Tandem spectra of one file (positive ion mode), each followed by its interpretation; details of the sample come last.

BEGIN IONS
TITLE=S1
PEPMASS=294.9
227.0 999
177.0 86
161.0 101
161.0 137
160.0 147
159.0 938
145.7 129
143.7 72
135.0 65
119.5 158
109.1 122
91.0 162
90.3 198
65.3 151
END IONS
Likely inorganic or metal-containing ion. This scan alone may not settle the call. RT 2812 s.

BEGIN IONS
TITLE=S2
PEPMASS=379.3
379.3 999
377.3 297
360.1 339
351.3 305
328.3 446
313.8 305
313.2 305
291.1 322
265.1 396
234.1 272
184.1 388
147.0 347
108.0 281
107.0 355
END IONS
Ion formula probably C21H40NaO4+. This ion alone may not settle the call. RT 2565 s.

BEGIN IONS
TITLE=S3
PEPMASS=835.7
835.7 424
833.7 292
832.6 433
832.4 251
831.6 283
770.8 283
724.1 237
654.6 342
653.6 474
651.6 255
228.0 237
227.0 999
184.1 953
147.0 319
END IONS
Ion formula probably C47H93N2NaO6P+. The call may need more than this one scan. RT 2751 s.

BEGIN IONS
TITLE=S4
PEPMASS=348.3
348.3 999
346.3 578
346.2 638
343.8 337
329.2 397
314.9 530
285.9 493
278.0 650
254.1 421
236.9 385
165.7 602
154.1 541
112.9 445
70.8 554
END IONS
Ion formula probably C20H39NNaO2+. This ion alone may not settle the call. RT 2417 s.

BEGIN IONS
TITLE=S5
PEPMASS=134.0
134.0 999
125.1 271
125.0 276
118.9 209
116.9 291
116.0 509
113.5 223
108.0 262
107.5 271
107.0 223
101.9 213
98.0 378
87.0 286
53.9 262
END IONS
Likely inorganic or metal-containing ion. This scan alone may not settle the call. RT 2975 s.

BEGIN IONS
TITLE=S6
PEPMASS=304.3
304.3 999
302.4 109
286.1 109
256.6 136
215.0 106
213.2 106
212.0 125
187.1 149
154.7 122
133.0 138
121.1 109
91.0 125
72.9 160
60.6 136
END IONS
Ion formula C21H38N+; adduct and structure open. This scan alone may not settle the call. RT 2701 s.

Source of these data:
Sample origin: Mus musculus
Mass spectrometer: maXis
Study design: Mass spectrometry of mouse samples from a maternal immune stimulation model of autism. Samples cover feces, intestine, cecum, brain and serum, plus plant feed and control runs.
Material: intestine
Project: Autism MIA mouse model 20140808
Repository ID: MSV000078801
